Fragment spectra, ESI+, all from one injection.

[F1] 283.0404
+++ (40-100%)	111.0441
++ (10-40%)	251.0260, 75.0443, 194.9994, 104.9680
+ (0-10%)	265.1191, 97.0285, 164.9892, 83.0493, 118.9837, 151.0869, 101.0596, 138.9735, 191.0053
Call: Low-mass fragments fit 97.0285 C5H5O2+, 83.0493 C5H7O+, 75.0443 C3H7O2+. No confident formula. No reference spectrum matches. RT = 39 s

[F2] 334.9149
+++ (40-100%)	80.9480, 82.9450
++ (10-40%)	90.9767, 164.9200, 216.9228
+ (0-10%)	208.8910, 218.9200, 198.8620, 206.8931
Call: Reads as inorganic or metal-containing ion. Estimated probability 0.80. RT = 37 s

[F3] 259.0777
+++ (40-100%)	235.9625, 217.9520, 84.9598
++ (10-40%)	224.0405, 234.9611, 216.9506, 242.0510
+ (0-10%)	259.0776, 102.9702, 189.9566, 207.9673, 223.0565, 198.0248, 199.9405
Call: Losses from the precursor: NH3 to 242.0510, H2O + NH3 to 224.0405. No confident formula. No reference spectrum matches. RT = 34 s

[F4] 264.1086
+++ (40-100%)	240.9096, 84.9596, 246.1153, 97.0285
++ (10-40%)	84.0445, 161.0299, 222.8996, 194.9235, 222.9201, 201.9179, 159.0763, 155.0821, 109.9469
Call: Losses from the precursor: C6H12O6 to 84.0445. Low-mass fragments fit 159.0763 C6H11N2O3+, 97.0285 C5H5O2+, 84.0445 C4H6NO+. Often a marker: 84.0445 (glutamate or glutamine fragment); isomers are possible. No confident formula. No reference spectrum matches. RT = 47 s

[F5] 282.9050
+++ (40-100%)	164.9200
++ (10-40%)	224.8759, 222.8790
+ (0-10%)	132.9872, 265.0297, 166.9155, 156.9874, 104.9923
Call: Reads as inorganic or metal-containing ion. Estimated probability 0.80. RT = 37 s

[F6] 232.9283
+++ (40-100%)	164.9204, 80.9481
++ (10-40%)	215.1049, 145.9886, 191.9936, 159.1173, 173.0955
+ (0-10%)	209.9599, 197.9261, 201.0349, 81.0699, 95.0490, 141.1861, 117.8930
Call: Reads as inorganic or metal-containing ion. This scan alone may not settle the call. Estimated probability 0.78. RT = 37 s

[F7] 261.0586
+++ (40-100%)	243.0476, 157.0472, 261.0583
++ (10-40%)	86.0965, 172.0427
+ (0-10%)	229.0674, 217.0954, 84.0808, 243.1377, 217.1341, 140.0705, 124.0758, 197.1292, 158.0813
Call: Losses from the precursor: H2O to 243.0476. No confident formula. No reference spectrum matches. RT = 40 s

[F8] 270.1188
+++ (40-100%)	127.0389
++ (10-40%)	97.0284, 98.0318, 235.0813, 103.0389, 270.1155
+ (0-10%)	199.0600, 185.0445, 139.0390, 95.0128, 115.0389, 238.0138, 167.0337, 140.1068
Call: Losses from the precursor: H2O + NH3 to 235.0813. Ion formula probably C9H20NO8+. Estimated probability 0.51. RT = 40 s

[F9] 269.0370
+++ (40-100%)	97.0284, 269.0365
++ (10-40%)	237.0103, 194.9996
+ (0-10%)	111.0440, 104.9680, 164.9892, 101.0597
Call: Losses from the precursor: CH4O to 237.0103. Ranked ion formulas (unconfirmed): C16H10ClO2+ (72% of fragment height). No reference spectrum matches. RT = 41 s

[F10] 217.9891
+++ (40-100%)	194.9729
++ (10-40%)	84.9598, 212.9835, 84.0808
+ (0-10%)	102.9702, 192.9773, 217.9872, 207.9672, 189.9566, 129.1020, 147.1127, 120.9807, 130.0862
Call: Reads as inorganic or metal-containing ion. Estimated probability 0.80. RT = 34 s

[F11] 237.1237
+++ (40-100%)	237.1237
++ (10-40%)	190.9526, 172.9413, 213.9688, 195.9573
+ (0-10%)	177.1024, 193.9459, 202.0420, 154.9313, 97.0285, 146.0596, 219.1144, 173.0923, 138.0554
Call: Losses from the precursor: C2H4O2 to 177.1024, C3H9NO2 to 146.0596. Low-mass fragments fit 146.0596 C9H8NO+, 138.0554 C7H8NO2+, 97.0285 C5H5O2+. No confident formula. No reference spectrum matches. RT = 45 s

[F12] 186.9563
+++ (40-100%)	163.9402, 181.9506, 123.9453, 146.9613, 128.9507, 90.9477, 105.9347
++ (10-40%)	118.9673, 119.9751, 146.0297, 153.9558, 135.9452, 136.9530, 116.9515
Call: Reads as inorganic or metal-containing ion. Estimated probability 0.80. RT = 33 s

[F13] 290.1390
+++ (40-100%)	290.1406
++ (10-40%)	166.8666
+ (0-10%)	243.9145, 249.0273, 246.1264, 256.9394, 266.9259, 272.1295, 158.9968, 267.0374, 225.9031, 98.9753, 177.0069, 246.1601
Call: No confident formula. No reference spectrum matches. RT = 44 s

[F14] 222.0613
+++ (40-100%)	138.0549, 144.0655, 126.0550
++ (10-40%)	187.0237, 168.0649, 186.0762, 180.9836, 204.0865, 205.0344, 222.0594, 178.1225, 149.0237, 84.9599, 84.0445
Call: Losses from the precursor: NH3 to 205.0344, H2O + NH3 to 187.0237. Low-mass fragments fit 144.0655 C6H10NO3+, 84.0445 C4H6NO+. No confident formula. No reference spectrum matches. RT = 49 s

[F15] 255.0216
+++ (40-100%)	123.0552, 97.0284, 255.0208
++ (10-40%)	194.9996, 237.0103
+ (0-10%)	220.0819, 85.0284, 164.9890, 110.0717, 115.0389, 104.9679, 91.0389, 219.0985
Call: Losses from the precursor: H2O to 237.0103, C2H4O2 to 194.9996. No confident formula. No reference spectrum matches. RT = 47 s

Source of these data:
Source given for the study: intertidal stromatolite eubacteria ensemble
Mass spectrometer: Q Exactive
Material: pool water (dissolved organic matter)
Method: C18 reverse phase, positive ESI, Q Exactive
Site: S10
Setting: stromatolite barrage pool
Study: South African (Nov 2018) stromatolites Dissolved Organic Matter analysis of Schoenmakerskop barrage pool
